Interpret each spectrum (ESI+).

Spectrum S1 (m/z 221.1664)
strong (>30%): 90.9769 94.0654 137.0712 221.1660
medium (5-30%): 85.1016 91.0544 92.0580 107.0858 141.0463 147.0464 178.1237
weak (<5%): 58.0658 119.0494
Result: Low-mass fragments fit 137.0712 C7H9N2O+, 107.0858 C8H11+, 94.0654 C6H8N+, 91.0544 C7H7+, 85.1016 C6H13+. Commonly read as 91.0544 (benzyl or tropylium), though other structures fit. Retention 4.5 min.

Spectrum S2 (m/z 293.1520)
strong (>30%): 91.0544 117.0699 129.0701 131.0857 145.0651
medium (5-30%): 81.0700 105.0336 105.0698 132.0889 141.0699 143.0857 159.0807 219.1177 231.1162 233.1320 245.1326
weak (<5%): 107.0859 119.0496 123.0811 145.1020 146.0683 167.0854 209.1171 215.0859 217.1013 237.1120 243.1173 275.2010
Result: Tentatively Estrone, CC12CCC3c4ccc(O)cc4CCC3C1CCC2=O or a related isomer (C18H22O2, [M+Na]+). This ion alone may not settle the call. Retention 4.6 min.
Peak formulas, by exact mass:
- 233.1320: C18H17+ (H5NaO2 lost)
- 219.1177: C17H15+ (CH7NaO2 lost)
- 159.0807: C11H11O+
- 145.0651: C10H9O+
- 143.0857: C11H11+
- 141.0699: C11H9+
- 131.0857: C10H11+
- 129.0701: C10H9+
- 117.0699: C9H9+
- 105.0698: C8H9+
- 105.0336: C7H5O+
- 91.0544: C7H7+
- 81.0700: C6H9+

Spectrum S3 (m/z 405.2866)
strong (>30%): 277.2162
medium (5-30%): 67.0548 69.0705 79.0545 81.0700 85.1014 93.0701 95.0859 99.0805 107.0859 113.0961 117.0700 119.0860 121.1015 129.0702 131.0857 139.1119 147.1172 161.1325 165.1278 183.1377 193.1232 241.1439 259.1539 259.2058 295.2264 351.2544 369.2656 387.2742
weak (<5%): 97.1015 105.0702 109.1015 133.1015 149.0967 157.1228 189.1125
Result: A weak lead: MG 18:1;O3, C21H40O7, [M+H]+. Retention 4.2 min.
Peak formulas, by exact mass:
- 387.2742: C21H39O6+ (H2O lost)
- 369.2656: C21H37O5+ (2 H2O lost)
- 351.2544: C21H35O4+ (3 H2O lost)
- 295.2264: C18H31O3+
- 277.2162: C18H29O2+
- 259.2058: C18H27O+
- 259.1539: C13H23O5+
- 193.1232: C12H17O2+
- 189.1125: C9H17O4+
- 183.1377: C11H19O2+
- 165.1278: C11H17O+
- 161.1325: C12H17+
- 157.1228: C9H17O2+
- 149.0967: C10H13O+
- 147.1172: C11H15+
- 139.1119: C9H15O+
- 133.1015: C10H13+
- 131.0857: C10H11+
- 129.0702: C10H9+
- 121.1015: C9H13+
- 119.0860: C9H11+
- 117.0700: C9H9+
- 113.0961: C7H13O+
- 109.1015: C8H13+
- 107.0859: C8H11+
- 105.0702: C8H9+
- 99.0805: C6H11O+
- 97.1015: C7H13+
- 95.0859: C7H11+
- 93.0701: C7H9+
- 85.1014: C6H13+
- 81.0700: C6H9+
- 79.0545: C6H7+
- 69.0705: C5H9+
- 67.0548: C5H7+

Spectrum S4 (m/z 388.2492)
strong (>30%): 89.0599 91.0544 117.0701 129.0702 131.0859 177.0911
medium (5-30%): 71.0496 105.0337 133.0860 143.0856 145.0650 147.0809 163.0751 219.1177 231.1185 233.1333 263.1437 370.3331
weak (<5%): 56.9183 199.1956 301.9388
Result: Low-mass fragments fit 143.0856 C11H11+, 133.0860 C6H13O3+, 131.0859 C10H11+, 129.0702 C10H9+, 117.0701 C9H9+, 91.0544 C7H7+, 89.0599 C4H9O2+, 71.0496 C4H7O+. Commonly read as 133.0860 (polyethylene glycol unit), 91.0544 (benzyl or tropylium), 89.0599 (polyethylene glycol unit), though other structures fit. Retention 4.5 min.

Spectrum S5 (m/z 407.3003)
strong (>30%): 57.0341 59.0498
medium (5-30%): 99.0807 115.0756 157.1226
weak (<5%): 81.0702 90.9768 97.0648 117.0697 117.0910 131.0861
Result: [M+H]+ of C21H42O7; best candidate, uncertain: C=CCOCC(C)OCC(C)OCC(C)OCC(C)OCC(C)OCC(C)O. Class: Organooxygen compounds. Retention 4.5 min.
Possible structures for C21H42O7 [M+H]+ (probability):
- C=CCOCC(C)OCC(C)OCC(C)OCC(C)OCC(C)OCC(C)O (54%)
- not listed (46%)
Peak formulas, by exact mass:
- 157.1226: C9H17O2+
- 117.0910: C6H13O2+
- 115.0756: C6H11O2+
- 99.0807: C6H11O+
- 97.0648: C6H9O+
- 59.0498: C3H7O+
- 57.0341: C3H5O+

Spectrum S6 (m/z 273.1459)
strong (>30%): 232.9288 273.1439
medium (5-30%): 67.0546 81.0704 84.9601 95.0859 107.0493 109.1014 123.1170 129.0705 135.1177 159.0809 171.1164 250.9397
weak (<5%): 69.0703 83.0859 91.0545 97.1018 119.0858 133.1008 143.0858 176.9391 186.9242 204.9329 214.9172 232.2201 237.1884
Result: Low-mass fragments fit 135.1177 C10H15+, 133.1008 C10H13+, 123.1170 C9H15+, 119.0858 C9H11+, 109.1014 C8H13+, 107.0493 C7H7O+, 97.1018 C7H13+, 95.0859 C7H11+, 91.0545 C7H7+, 83.0859 C6H11+, 81.0704 C6H9+, 69.0703 C5H9+, 67.0546 C5H7+. Retention 4.3 min.

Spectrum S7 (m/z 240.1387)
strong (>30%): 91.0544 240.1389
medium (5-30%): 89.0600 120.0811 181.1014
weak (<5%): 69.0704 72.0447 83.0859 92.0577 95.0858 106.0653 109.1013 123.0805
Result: [M+H]+ of C16H17NO; best candidate, uncertain: N,N-dibenzylacetamide, CC(=O)N(Cc1ccccc1)Cc1ccccc1. Class: Benzene and substituted derivatives. Retention 4.5 min.
Possible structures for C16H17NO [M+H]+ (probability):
- N,N-dibenzylacetamide, CC(=O)N(Cc1ccccc1)Cc1ccccc1 (57%)
- not listed (43%)
Peak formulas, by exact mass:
- 240.1389: C16H18NO+ precursor
- 181.1014: C14H13+ (C2H5NO lost)
- 123.0805: C8H11O+
- 120.0811: C8H10N+
- 106.0653: C7H8N+
- 91.0544: C7H7+
- 69.0704: C5H9+

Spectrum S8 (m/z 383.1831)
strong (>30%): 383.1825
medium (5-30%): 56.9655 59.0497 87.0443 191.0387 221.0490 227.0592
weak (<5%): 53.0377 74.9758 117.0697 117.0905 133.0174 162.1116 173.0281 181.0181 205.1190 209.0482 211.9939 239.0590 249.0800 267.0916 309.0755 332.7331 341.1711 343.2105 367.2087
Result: Best ion formula, uncertain: C21H28NaO5+. This ion alone may not settle the call. Retention 4.2 min.

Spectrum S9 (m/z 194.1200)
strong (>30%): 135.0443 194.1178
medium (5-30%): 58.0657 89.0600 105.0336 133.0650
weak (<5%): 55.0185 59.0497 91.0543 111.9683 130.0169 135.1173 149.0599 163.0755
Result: Low-mass fragments fit 89.0600 C4H9O2+, 58.0657 C3H8N+. Commonly read as 89.0600 (polyethylene glycol unit), though other structures fit. Retention 4.5 min.

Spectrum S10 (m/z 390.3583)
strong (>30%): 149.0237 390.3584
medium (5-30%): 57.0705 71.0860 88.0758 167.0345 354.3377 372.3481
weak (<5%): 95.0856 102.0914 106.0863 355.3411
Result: Neutral losses: H2O to 372.3481, 2 H2O to 354.3377. Low-mass fragments fit 106.0863 C4H12NO2+, 102.0914 C5H12NO+, 95.0856 C7H11+, 88.0758 C4H10NO+, 71.0860 C5H11+, 57.0705 C4H9+. Retention 4.1 min.

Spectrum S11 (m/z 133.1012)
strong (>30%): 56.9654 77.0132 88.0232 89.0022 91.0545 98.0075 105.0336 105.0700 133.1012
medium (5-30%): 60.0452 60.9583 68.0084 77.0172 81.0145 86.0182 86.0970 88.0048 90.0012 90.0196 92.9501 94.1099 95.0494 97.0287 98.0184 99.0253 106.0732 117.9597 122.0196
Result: Composition C10H13+; not identified further. This ion alone may not settle the call. Some main peaks are unassigned, so the spectrum may be mixed. Retention 4.1 min.

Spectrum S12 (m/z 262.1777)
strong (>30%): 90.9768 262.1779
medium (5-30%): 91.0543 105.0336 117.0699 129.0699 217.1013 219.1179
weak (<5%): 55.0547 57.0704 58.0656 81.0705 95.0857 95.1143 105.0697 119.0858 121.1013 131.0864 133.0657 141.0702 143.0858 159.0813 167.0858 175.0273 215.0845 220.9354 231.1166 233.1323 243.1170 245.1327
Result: Low-mass fragments fit 95.0857 C7H11+. Retention 4.3 min.

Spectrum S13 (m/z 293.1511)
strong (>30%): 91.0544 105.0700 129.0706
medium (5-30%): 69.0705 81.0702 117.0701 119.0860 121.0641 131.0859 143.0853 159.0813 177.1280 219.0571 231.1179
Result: C18H22NaO2+; most likely C18H22O2 as [M+Na]+. No structure assigned. This ion alone may not settle the call. Retention 4.2 min.
Peak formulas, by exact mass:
- 177.1280: C12H17O+
- 159.0813: C11H11O+
- 143.0853: C11H11+
- 131.0859: C10H11+
- 129.0706: C10H9+
- 121.0641: C8H9O+
- 119.0860: C9H11+
- 117.0701: C9H9+
- 105.0700: C8H9+
- 91.0544: C7H7+
- 81.0702: C6H9+
- 69.0705: C5H9+

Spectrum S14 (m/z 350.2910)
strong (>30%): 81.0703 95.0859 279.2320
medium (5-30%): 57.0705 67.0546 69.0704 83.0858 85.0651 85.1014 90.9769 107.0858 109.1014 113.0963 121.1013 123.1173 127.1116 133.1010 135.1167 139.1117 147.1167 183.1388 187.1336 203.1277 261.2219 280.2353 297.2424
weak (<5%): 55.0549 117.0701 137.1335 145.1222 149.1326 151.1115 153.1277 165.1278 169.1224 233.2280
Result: C18H40NO5+; most likely C18H36O5 as [M+NH4]+. No structure assigned. Retention 4.4 min.
Peak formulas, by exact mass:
- 297.2424: C18H33O3+ (2 H2O + NH3 lost)
- 279.2320: C18H31O2+ (H9NO3 lost)
- 261.2219: C18H29O+ (H11NO4 lost)
- 187.1336: C10H19O3+
- 183.1388: C11H19O2+
- 169.1224: C10H17O2+
- 153.1277: C10H17O+
- 151.1115: C10H15O+
- 149.1326: C11H17+
- 147.1167: C11H15+
- 139.1117: C9H15O+
- 137.1335: C10H17+
- 135.1167: C10H15+
- 133.1010: C10H13+
- 127.1116: C8H15O+
- 123.1173: C9H15+
- 121.1013: C9H13+
- 117.0701: C9H9+
- 113.0963: C7H13O+
- 109.1014: C8H13+
- 107.0858: C8H11+
- 95.0859: C7H11+
- 85.1014: C6H13+
- 85.0651: C5H9O+
- 83.0858: C6H11+
- 81.0703: C6H9+
- 69.0704: C5H9+
- 67.0546: C5H7+
- 57.0705: C4H9+
- 55.0549: C4H7+

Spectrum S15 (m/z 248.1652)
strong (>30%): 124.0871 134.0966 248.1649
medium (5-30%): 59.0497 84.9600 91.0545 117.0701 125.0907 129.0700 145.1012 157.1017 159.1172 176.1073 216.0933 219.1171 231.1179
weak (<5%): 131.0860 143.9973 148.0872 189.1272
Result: Neutral losses: C3H9NO2 to 157.1017. Low-mass fragments fit 159.1172 C12H15+, 157.1017 C12H13+, 145.1012 C11H13+, 134.0966 C9H12N+, 129.0700 C10H9+, 117.0701 C9H9+, 91.0545 C7H7+, 59.0497 C3H7O+. Commonly read as 91.0545 (benzyl or tropylium), though other structures fit. Retention 4.3 min.

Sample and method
Species: Homo sapiens
Instrument: Q Exactive
Study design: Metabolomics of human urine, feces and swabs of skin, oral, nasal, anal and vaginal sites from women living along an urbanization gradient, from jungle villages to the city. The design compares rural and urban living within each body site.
Material: standard mix of compounds
Method: C18 positive ESI, Q Exactive
Run type: standard
Title: Amerindians UrbanizationGradient
Accession: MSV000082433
